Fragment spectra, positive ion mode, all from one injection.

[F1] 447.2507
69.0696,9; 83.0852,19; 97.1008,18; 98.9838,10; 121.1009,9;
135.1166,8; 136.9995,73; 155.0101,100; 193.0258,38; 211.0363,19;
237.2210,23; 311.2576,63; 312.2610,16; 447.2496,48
Ion formula probably C22H40O7P+. This scan alone may not settle the call. Observed at 594 s.
Peaks: 447.2496 precursor; 311.2576 C19H35O3+; 237.2210 C16H29O+; 211.0363 C6H12O6P+; 193.0258 C6H10O5P+; 155.0101 C3H8O5P+; 136.9995 C3H6O4P+; 135.1166 C10H15+; 121.1009 C9H13+; 98.9838 H4O4P+; 97.1008 C7H13+; 83.0852 C6H11+; 69.0696 C5H9+

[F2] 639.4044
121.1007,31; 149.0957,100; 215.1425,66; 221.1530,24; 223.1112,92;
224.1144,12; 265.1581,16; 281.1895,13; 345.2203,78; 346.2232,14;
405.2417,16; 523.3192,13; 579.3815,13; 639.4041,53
Ion formula probably C42H55O5+. Observed at 582 s.
Peaks: 639.4041 precursor; 579.3815 C40H51O3+ (C2H4O2 lost); 523.3192 C36H43O3+; 405.2417 C27H33O3+; 345.2203 C25H29O+; 281.1895 C20H25O+; 265.1581 C19H21O+; 223.1112 C16H15O+; 221.1530 C14H21O2+; 215.1425 C15H19O+; 149.0957 C10H13O+; 121.1007 C9H13+

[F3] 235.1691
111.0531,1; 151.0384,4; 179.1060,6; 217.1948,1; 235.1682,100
C15H23O2+; most likely C15H22O2 as [M+H]+. No structure assigned. Observed at 600 s.
Peaks: 235.1682 precursor; 179.1060 C11H15O2+ (C4H8 lost)

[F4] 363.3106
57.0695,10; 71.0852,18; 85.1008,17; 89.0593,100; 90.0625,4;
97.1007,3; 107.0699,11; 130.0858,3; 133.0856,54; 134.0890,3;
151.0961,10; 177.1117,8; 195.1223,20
Tentatively 3,6,9,12-Tetraoxatetracosan-1-ol, CCCCCCCCCCCCOCCOCCOCCOCCO or a related isomer (C20H42O5, [M+H]+). Observed at 610 s.
Candidates for C20H42O5 [M+H]+, with the chance of each: 3,6,9,12-Tetraoxatetracosan-1-ol, CCCCCCCCCCCCOCCOCCOCCOCCO: 0.56; none of these: 0.44
Peaks: 195.1223 C8H19O5+; 151.0961 C6H15O4+; 107.0699 C4H11O3+; 85.1008 C6H13+; 71.0852 C5H11+; 57.0695 C4H9+

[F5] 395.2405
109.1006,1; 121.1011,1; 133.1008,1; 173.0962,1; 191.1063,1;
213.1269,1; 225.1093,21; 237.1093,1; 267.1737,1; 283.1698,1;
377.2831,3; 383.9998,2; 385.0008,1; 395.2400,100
C20H36NaO6+; most likely C20H36O6 as [M+Na]+. No structure assigned. Observed at 612 s.
Peaks: 395.2400 precursor; 237.1093 C11H18NaO4+; 225.1093 C10H18NaO4+; 173.0962 C12H13O+; 109.1006 C8H13+

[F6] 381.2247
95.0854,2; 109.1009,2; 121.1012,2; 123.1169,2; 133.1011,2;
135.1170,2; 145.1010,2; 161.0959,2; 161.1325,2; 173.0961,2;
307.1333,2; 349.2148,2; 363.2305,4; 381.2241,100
Small ions: 145.1010 C11H13+, 133.1011 C10H13+, 123.1169 C9H15+, 121.1012 C9H13+, 109.1009 C8H13+, 95.0854 C7H11+. Observed at 584 s.

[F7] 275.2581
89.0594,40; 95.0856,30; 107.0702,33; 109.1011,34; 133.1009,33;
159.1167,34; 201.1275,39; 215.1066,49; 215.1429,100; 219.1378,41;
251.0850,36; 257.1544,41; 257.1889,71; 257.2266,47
The ion is C16H35O3+. This scan alone may not settle the call. Observed at 612 s.

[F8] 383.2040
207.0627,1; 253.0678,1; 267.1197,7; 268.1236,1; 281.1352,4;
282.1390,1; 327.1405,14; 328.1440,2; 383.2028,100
[M+Na]+ of C18H32O7, probably Tributyl citrate, CCCCOC(=O)CC(O)(CC(=O)OCCCC)C(=O)OCCCC. Class: Carboxylic acids and derivatives. Observed at 582 s.
Candidates for C18H32O7 [M+Na]+, with the chance of each: Tributyl citrate, CCCCOC(=O)CC(O)(CC(=O)OCCCC)C(=O)OCCCC: 0.86; tris(2-methylpropyl) 2-hydroxypropane-1,2,3-tricarboxylate, CC(C)COC(=O)CC(O)(CC(=O)OCC(C)C)C(=O)OCC(C)C: 0.06; none of these: 0.08
Peaks: 383.2028 precursor; 327.1405 C14H24NaO7+ (C4H8 lost); 281.1352 C13H22NaO5+; 267.1197 C12H20NaO5+; 253.0678 C10H14NaO6+; 207.0627 C9H12NaO4+

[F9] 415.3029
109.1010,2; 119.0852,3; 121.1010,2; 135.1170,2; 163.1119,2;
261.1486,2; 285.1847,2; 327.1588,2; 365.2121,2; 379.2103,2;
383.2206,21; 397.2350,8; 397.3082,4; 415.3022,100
The ion is C21H44NaO6+. This ion alone may not settle the call. Observed at 586 s.

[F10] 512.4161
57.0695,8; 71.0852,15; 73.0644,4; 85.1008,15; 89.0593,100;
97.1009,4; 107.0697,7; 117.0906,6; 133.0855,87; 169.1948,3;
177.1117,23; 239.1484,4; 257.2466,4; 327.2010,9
Tentatively Dodecylheptaglycol, CCCCCCCCCCCCOCCOCCOCCOCCOCCOCCOCCO or a related isomer (C26H54O8, [M+NH4]+). Observed at 609 s.
Candidates for C26H54O8 [M+NH4]+, with the chance of each: Dodecylheptaglycol, CCCCCCCCCCCCOCCOCCOCCOCCOCCOCCOCCO: 0.69; none of these: 0.31
Peaks: 327.2010 C14H31O8+; 239.1484 C10H23O6+; 177.1117 C8H17O4+; 133.0855 C6H13O3+; 117.0906 C6H13O2+; 107.0697 C4H11O3+; 89.0593 C4H9O2+; 85.1008 C6H13+; 73.0644 C4H9O+; 71.0852 C5H11+; 57.0695 C4H9+

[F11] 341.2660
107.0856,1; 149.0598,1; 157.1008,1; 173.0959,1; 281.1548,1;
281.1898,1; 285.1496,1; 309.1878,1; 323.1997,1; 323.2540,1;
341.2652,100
The ion is C18H38NaO4+. This ion alone may not settle the call. Observed at 591 s.

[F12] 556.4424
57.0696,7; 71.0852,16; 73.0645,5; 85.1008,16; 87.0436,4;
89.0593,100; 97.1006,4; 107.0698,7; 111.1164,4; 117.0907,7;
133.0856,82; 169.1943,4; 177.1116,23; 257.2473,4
Tentatively Octaethylene glycol monododecyl ether, CCCCCCCCCCCCOCCOCCOCCOCCOCCOCCOCCOCCO or a related isomer (C28H58O9, [M+NH4]+). Observed at 607 s.
Candidates for C28H58O9 [M+NH4]+, with the chance of each: Octaethylene glycol monododecyl ether, CCCCCCCCCCCCOCCOCCOCCOCCOCCOCCOCCOCCO: 0.57; none of these: 0.43
Peaks: 177.1116 C8H17O4+; 133.0856 C6H13O3+; 117.0907 C6H13O2+; 107.0698 C4H11O3+; 89.0593 C4H9O2+; 87.0436 C4H7O2+; 85.1008 C6H13+; 73.0645 C4H9O+; 71.0852 C5H11+; 57.0696 C4H9+

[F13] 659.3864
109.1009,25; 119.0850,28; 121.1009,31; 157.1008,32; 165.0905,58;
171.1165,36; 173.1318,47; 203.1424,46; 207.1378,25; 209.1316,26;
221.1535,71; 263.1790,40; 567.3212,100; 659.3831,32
Small ions: 173.1318 C13H17+, 171.1165 C13H15+, 165.0905 C10H13O2+, 157.1008 C12H13+, 121.1009 C9H13+, 119.0850 C9H11+, 109.1009 C8H13+. Candidate ion formulas, none certain: C41H56O5P+ (score 0.23, explains 96%); C31H55N4O11+ (score 0.20, explains 96%). Observed at 587 s.

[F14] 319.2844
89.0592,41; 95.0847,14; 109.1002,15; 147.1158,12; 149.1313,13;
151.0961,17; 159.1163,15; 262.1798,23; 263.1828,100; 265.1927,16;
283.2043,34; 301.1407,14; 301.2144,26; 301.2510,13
The ion is C18H39O4+. This scan alone may not settle the call. Observed at 612 s.

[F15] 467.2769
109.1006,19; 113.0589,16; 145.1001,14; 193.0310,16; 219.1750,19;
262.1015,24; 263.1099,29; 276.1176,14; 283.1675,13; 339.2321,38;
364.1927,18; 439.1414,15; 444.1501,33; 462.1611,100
Small ions: 109.1006 C8H13+. Observed at 615 s.

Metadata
Source given for the study: environmental samples
Instrument: LTQ Orbitrap Elite
Sample metadata: method: LC-MS/MS positive mode, LTQ Orbitrap Elite; latitude and longitude as deposited: 32.58 N, 117.13 W; extract: PPL solid-phase extraction; material: seawater or river water; site: Imperial Beach; setting: surf zone
Project: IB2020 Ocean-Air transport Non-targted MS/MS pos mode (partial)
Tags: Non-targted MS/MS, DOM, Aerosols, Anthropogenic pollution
